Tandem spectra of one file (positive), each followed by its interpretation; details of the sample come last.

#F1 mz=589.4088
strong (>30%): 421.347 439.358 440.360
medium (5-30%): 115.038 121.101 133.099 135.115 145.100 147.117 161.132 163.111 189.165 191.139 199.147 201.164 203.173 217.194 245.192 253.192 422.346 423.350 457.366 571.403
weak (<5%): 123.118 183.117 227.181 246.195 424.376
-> The ion is C35H57O7+. This scan alone may not settle the call. RT = 5.7 min

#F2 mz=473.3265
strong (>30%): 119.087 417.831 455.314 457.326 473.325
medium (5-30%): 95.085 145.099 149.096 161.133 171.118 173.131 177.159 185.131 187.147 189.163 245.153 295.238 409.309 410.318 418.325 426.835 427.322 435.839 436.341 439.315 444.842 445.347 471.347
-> Ion formula probably C29H45O5+. RT = 5.7 min

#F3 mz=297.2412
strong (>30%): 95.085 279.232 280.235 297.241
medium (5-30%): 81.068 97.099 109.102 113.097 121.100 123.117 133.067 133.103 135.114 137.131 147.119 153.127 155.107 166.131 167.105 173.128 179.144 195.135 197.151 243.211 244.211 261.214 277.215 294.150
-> The ion is C18H33O3+. This scan alone may not settle the call. RT = 5.8 min.
Peaks:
- m/z 297.241 C18H33O3+ precursor
- m/z 279.232 C18H31O2+ (H2O lost)
- m/z 167.105 C10H15O2+ (C8H18O lost)
- m/z 155.107 C9H15O2+ (C9H18O lost)
- m/z 153.127 C10H17O+ (C8H16O2 lost)
- m/z 137.131 C10H17+ (C8H16O3 lost)
- m/z 123.117 C9H15+ (C9H18O3 lost)
- m/z 121.100 C9H13+ (C9H20O3 lost)
- m/z 95.085 C7H11+
- m/z 81.068 C6H9+

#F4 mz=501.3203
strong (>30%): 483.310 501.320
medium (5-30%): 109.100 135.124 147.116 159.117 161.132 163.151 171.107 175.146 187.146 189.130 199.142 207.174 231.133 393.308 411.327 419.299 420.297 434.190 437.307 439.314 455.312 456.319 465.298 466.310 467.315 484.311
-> The ion is C30H45O6+. RT = 5.9 min

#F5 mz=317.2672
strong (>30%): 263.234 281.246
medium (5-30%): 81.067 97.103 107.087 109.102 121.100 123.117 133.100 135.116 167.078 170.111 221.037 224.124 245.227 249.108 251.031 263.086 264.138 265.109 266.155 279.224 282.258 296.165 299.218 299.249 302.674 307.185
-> The ion is C18H37O4+. Some main peaks are unassigned, so the spectrum may be mixed. RT = 5.6 min

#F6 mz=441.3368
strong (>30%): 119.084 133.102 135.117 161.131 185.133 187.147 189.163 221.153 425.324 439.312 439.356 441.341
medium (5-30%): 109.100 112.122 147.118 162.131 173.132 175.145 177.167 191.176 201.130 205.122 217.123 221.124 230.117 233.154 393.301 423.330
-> Small ions: 173.132 C13H17+, 161.131 C12H17+, 133.102 C10H13+, 109.100 C8H13+. No formula scored well. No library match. RT = 5.9 min

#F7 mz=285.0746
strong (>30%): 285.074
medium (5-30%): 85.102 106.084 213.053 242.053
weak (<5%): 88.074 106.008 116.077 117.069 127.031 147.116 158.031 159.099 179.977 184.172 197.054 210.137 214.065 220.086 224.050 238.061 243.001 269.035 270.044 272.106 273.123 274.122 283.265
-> Ion formula probably C16H13O5+. RT = 5.4 min

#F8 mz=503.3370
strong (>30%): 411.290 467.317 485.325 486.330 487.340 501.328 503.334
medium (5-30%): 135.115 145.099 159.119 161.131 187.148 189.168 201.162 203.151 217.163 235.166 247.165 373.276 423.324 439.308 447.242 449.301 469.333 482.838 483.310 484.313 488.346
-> The ion is C30H47O6+. This scan alone may not settle the call. RT = 5.3 min

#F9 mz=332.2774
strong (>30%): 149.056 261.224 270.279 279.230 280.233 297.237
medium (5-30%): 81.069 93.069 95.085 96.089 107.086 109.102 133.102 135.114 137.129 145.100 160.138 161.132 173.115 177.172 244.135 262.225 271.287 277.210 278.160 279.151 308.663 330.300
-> The ion is C18H38NO4+. This scan alone may not settle the call. RT = 5.8 min

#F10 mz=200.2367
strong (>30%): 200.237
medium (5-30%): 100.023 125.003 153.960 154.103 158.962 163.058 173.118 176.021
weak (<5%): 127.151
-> Ion formula probably C13H30N+. RT = 5.7 min

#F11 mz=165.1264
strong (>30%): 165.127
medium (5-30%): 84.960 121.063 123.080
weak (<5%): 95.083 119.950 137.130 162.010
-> Likely formula C11H16O ([M+H]+, ion C11H17O+). RT = 5.4 min

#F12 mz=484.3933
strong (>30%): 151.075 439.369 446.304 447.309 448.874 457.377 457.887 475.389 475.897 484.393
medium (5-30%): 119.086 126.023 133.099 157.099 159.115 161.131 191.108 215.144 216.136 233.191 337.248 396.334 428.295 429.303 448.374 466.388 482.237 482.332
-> Mass differences fit CH3NO to 439.369. Small ions: 151.075 C9H11O2+, 119.086 C9H11+. No formula scored well. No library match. RT = 5.6 min

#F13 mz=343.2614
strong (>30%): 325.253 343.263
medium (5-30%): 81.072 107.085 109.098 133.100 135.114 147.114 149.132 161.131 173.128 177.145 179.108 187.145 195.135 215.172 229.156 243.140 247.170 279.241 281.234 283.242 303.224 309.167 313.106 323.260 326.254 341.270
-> The ion is C23H35O2+. RT = 5.9 min

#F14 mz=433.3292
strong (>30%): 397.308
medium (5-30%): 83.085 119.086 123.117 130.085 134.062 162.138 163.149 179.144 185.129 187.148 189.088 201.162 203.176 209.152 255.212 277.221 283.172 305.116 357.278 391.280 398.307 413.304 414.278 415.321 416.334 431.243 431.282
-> Likely formula C27H44O4 ([M+H]+, ion C27H45O4+). RT = 5.6 min.
Peaks:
- m/z 415.321 C27H43O3+ (H2O lost)
- m/z 397.308 C27H41O2+ (2 H2O lost)
- m/z 391.280 C24H39O4+ (C3H6 lost)
- m/z 357.278 C24H37O2+ (C3H8O2 lost)
- m/z 209.152 C13H21O2+
- m/z 201.162 C15H21+
- m/z 187.148 C14H19+
- m/z 123.117 C9H15+
- m/z 83.085 C6H11+
Ranked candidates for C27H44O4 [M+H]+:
- 3beta,7alpha-Dihydroxy-5-cholestenoate, CC(CCCC(C)C1CCC2C3C(O)C=C4CC(O)CCC4(C)C3CCC12C)C(=O)O 0.29
- CC(C)CCCC(C)C1CCC2C3=CC(O)C45CC(O)CCC4(C)C3(CCC21C)OO5 0.06
- none of these 0.65

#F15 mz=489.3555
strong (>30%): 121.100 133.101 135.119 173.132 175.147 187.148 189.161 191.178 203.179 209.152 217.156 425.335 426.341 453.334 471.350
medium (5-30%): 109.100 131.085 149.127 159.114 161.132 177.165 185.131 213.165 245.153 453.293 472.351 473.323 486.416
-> Likely formula C30H48O5 ([M+H]+, ion C30H49O5+). RT = 5.5 min

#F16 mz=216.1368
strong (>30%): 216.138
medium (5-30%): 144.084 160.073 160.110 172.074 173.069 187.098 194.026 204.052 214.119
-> Ion formula probably C14H18NO+. This scan alone may not settle the call. RT = 5.4 min

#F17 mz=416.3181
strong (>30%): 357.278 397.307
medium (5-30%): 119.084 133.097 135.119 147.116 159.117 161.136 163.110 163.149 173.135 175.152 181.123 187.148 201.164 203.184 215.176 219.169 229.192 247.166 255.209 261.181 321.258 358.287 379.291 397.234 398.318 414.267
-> Small ions: 159.117 C12H15+, 147.116 C11H15+. No formula scored well. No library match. RT = 5.5 min

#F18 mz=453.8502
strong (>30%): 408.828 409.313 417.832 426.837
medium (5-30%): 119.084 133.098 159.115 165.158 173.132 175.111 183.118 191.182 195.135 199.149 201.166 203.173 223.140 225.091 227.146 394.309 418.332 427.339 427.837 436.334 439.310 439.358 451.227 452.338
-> Mass differences fit HCN to 426.837, CH3NO to 408.828. Small ions: 173.132 C13H17+. No formula scored well. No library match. RT = 5.6 min

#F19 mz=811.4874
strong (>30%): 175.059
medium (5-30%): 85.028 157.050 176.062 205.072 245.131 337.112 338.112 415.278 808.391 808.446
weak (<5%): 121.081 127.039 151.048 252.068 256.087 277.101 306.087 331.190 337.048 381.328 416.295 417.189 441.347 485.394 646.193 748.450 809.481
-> Ion formula probably C43H71O14+. This scan alone may not settle the call. RT = 5.5 min.
Peaks:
- m/z 485.394 C32H53O3+
- m/z 417.189 C23H29O7+
- m/z 337.112 C13H21O10+
- m/z 331.190 C20H27O4+
- m/z 277.101 C22H13+
- m/z 245.131 C19H17+
- m/z 175.059 C7H11O5+
- m/z 127.039 C6H7O3+
- m/z 85.028 C4H5O2+

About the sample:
Organism: Mus musculus
Mass spectrometer: maXis
Material: feces
Data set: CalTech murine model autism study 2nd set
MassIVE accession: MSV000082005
